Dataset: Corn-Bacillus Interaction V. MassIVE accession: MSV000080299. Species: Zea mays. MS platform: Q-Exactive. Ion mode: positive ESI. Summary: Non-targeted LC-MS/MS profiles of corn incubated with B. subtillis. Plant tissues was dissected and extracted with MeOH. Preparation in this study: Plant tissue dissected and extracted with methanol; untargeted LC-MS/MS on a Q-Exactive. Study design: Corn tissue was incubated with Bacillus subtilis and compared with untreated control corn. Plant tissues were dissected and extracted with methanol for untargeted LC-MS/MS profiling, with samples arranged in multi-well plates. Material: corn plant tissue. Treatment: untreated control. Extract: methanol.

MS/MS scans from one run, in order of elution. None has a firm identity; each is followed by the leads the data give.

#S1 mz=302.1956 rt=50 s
>50%: 102.091 [C5H12NO+], 139.039 [C7H7O3+], 302.196 [C15H28NO5+ precursor] | 15-50%: 140.042, 123.117 [C9H15+], 95.049 [C6H7O+] | 4-15%: 121.028 [C7H5O2+], 85.029 [C4H5O2+], 96.052, 103.095, 81.070 [C6H9+], 141.044, 86.097 [C5H12N+] | <4%: 128.107, 122.032, 124.120, 84.081, 101.060, 185.164, 173.128, 127.039, 97.028
-> Ion formula probably C15H28NO5+. A better scan would help confirm this.

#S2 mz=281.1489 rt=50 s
>50%: 281.149 [C14H21N2O4+ precursor], 121.028 [C7H5O2+] | 15-50%: 235.144 [C13H19N2O2+] | 4-15%: 220.097 [C12H14NO3+], 134.060 [C8H8NO+], 139.039 [C7H7O3+], 163.039 [C9H7O3+], 97.029 [C5H5O2+] | <4%: 236.148, 85.029 [C4H5O2+], 176.071 [C10H10NO2+], 83.086 [C6H11+], 127.039, 81.034, 265.071, 107.049, 95.049, 109.028, 193.097, 145.049, 135.064, 97.101
-> Ion formula probably C14H21N2O4+. Class: Carboxylic acids and derivatives. A better scan would help confirm this.
Ranked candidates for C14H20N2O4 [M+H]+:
  13% CCC(C)C(N=Cc1c(CO)cnc(C)c1O)C(=O)O
  87% none of these

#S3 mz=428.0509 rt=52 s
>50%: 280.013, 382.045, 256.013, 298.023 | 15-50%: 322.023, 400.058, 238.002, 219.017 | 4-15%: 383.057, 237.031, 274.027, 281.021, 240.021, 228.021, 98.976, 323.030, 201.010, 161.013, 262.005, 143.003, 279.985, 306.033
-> Likely metal adduct ion.

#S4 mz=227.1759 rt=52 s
>50%: 227.176 [C12H23N2O2+ precursor] | 15-50%: 209.165 [C12H21N2O+], 116.071 [C5H10NO2+], 96.081 [C6H10N+] | 4-15%: 114.091 [C6H12NO+], 86.097 [C5H12N+], 163.941, 113.108 [C6H13N2+] | <4%: 210.168, 183.113 [C9H15N2O2+], 181.953, 200.921, 79.055 [C6H7+], 170.083, 166.052, 183.015, 211.111, 138.056, 186.958, 95.086 [C7H11+], 105.936, 128.952
-> Ion formula C12H23N2O2+; adduct and structure open. A better scan would help confirm this.

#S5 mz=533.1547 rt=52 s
>50%: 177.033, 196.043 [C9H10NO2S+], 323.074 | 15-50%: 210.022 [C9H8NO3S+], 198.022 [C8H8NO3S+], 251.048, 130.050 [C5H8NO3+], 299.069 [C12H15N2O5S+], 185.042 [C12H9S+] | 4-15%: 426.095 [C17H20N3O8S+], 306.075, 288.064, 337.049 [C14H13N2O6S+], 231.044, 354.075 [C14H16N3O6S+], 166.050 [C8H8NO3+], 131.045 [C4H7N2O3+], 408.087 [C17H18N3O7S+], 372.086 [C14H18N3O7S+], 149.038, 84.044 [C4H6NO+], 76.040 [C2H6NO2+]
-> Ion C20H29N4O11S+, likely [M+H]+ of C20H28N4O11S; structure open. Class: Carboxylic acids and derivatives.

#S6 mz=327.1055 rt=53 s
>50%: 165.052 [C7H10NaO3+] | 15-50%: 327.105 [C13H20NaO8+ precursor], 167.068 [C7H12NaO3+] | 4-15%: 185.044 [C8H9O5+], 120.081, 166.054, 166.088, 129.056, 127.040, 138.057, 85.029 [C4H5O2+], 162.093, 98.985, 208.099 | <4%: 97.029, 135.045, 264.126, 164.036, 292.120, 145.051, 310.133, 286.980
-> Ion C13H20NaO8+, likely [M+Na]+ of C13H20O8; structure open.
Ranked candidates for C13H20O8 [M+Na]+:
  10% CC1=CC(=O)OC(C)C1OC1OC(CO)C(O)C(O)C1O
  90% none of these

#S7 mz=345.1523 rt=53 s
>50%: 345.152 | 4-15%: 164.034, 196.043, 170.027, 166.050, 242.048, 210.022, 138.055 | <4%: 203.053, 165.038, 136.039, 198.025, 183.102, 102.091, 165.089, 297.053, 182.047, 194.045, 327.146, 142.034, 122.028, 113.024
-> Precursor loses C6H12O6 to 165.089. Small ions: 138.055 C7H8NO2+, 102.091 C5H12NO+. No formula scored well. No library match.

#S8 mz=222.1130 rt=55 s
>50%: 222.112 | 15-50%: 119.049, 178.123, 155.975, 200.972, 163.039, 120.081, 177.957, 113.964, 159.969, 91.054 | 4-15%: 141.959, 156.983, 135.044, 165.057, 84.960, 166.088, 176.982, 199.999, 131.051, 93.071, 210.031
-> Ion formula C12H16NO3+; adduct and structure open.

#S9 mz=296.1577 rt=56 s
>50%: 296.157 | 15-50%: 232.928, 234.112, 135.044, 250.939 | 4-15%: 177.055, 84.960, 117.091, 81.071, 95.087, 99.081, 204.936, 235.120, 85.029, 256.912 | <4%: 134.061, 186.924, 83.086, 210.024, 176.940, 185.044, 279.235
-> Ion formula C12H23N3NaO4+; adduct and structure open. Another ion of the same compound would help confirm this.

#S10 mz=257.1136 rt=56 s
>50%: 89.060 [C4H9O2+], 239.149 | 15-50%: 133.086 [C6H13O3+], 123.117 [C9H15+], 149.060 [C9H9O2+], 166.052 [C11H6N2+•], 140.070 [C7H10NO2+], 234.966, 88.040 [C3H6NO2+], 81.071 [C6H9+] | 4-15%: 240.157, 84.960, 234.992, 217.962, 216.953, 140.145, 101.060 [C5H9O2+], 121.066 [C8H9O+], 228.916, 132.046, 200.921, 138.056 [C7H8NO2+]
-> Ion formula probably C11H17N2O5+. A better scan would help confirm this.

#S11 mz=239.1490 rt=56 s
>50%: 89.060 [C4H9O2+ from *CCOCCO] | 15-50%: 133.086 [C6H13O3+ from *CCOCCOCCO] | 4-15%: 239.149 [C10H23O6+ precursor], 84.961, 194.946, 195.126, 177.114, 103.077, 90.064, 217.963 | <4%: 208.034, 222.994, 151.098, 223.026, 107.071, 177.008, 193.107, 192.104, 83.086, 95.086, 81.071, 97.029
-> Likely pentaethylene glycol, OCCOCCOCCOCCOCCO (C10H22O6, [M+H]+). Class: Organooxygen compounds.
Ranked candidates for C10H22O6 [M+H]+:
  82% pentaethylene glycol, OCCOCCOCCOCCOCCO
  18% none of these

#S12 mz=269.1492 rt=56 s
>50%: 181.050 [C9H9O4+] | 15-50%: 269.150 [C13H21N2O4+ precursor], 252.127 | 4-15%: 182.053, 103.039 [C4H7O3+], 253.128, 133.087, 228.917, 109.030, 89.061 [C4H9O2+], 207.125 | <4%: 247.016, 87.044, 121.087, 209.047, 131.072, 235.120, 127.040, 95.087, 84.960, 97.102, 89.108
-> Ion C13H21N2O4+, likely [M+H]+ of C13H20N2O4; structure open. Class: Benzene and substituted derivatives. A better scan would help confirm this.
Ranked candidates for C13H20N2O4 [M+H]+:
  19% COc1cc(C(=O)NCCCCN)cc(OC)c1O (in silico)
  81% none of these

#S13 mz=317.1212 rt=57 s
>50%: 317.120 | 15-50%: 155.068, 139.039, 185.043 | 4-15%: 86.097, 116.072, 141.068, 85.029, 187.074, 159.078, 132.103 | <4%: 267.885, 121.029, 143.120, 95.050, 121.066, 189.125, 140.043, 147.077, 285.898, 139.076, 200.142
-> Precursor loses C6H10O5 to 155.068. Small ions: 139.039 C7H7O3+, 95.050 C6H7O+, 86.097 C5H12N+, 85.029 C4H5O2+. No formula scored well. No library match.

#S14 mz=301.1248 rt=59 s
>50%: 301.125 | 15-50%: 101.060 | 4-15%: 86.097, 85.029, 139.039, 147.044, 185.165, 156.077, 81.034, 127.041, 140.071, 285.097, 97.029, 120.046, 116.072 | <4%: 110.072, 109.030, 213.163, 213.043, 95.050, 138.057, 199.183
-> Small ions: 156.077 C6H10N3O2+, 101.060 C5H9O2+, 86.097 C5H12N+, 81.034 C5H5O+. No formula scored well. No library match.

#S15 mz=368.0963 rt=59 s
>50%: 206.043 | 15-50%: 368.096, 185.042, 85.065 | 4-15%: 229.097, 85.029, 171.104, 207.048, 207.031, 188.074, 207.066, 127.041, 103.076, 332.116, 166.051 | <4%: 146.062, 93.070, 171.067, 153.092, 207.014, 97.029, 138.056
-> Precursor loses C6H10O5 to 206.043. Small ions: 85.065 C5H9O+. No formula scored well. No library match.

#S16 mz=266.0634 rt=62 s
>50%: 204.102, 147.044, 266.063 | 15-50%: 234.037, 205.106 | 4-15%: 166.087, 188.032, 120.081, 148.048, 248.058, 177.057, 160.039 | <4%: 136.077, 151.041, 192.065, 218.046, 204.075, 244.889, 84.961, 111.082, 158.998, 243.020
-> Precursor loses CH4O to 234.037. No formula scored well. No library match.

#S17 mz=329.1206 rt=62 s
>50%: 169.050 [C8H9O4+], 167.068 [C7H12NaO3+] | 15-50%: 329.121 [C13H22NaO8+ precursor], 125.060 [C7H9O2+], 111.044 [C6H7O2+] | 4-15%: 132.045, 151.039 [C8H7O3+], 185.042 [C6H10NaO5+], 168.072, 93.034 [C6H5O+], 261.055 | <4%: 210.111, 150.055, 217.119, 110.036, 85.028, 279.065, 133.065, 143.031, 133.048
-> Ion C13H22NaO8+, likely [M+Na]+ of C13H22O8; structure open.

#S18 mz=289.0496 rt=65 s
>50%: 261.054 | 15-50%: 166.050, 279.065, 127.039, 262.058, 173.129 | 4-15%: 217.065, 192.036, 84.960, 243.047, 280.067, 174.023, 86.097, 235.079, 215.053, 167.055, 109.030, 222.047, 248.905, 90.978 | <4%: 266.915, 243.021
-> Probably not a sample metabolite as such: iron adduct ion, FeC12H18O3Na+. A better scan would help confirm this.

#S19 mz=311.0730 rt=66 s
>50%: 149.021 [C6H6NaO3+], 185.042 [C6H10NaO5+], 115.075 [C6H11O2+], 132.044 | 15-50%: 151.039 [C8H7O3+], 133.086 [C6H13O3+] | 4-15%: 282.146, 85.029 [C4H5O2+], 186.048, 150.027, 266.915, 84.960, 248.902 | <4%: 97.029, 127.040, 97.066, 133.049, 220.909, 150.056, 230.142, 145.051, 250.108
-> Ion C12H16NaO8+, likely [M+Na]+ of C12H16O8; structure open.

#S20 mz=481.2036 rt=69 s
>50%: 319.151 [C13H23N2O7+], 277.129 [C12H21O7+] | 15-50%: 481.204 [C19H33N2O12+ precursor], 302.124 [C13H20NO7+], 320.155 | 4-15%: 85.029 [C4H5O2+], 182.081 [C9H12NO3+], 140.070 [C7H10NO2+], 278.132, 259.119, 303.133 [C16H19N2O4+], 138.057, 206.085, 127.040, 258.081, 145.051, 319.116, 97.029 [C5H5O2+] | <4%: 196.062, 238.073, 284.116, 359.095
-> Ion formula probably C19H33N2O12+. A better scan would help confirm this.

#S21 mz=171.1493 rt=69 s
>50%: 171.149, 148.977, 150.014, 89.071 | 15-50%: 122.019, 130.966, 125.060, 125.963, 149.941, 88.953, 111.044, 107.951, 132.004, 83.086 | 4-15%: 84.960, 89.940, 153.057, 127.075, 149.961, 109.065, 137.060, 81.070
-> Ion formula probably C9H19N2O+. A better scan would help confirm this. Much of the strong signal is not assigned to this ion.

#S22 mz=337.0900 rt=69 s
>50%: 177.052 [C8H10NaO3+], 337.089 [C14H18NaO8+ precursor], 141.091 [C8H13O2+] | 15-50%: 139.075 [C8H11O2+], 123.082 | 4-15%: 159.104, 85.029 [C4H5O2+], 81.071 [C6H9+], 185.044 [C8H9O5+], 111.081 [C7H11O+], 140.080, 93.071 [C7H9+] | <4%: 95.086, 113.060, 129.103, 113.097, 146.061, 97.029, 177.030, 318.315, 273.939, 120.082
-> Ion C14H18NaO8+, likely [M+Na]+ of C14H18O8; structure open.
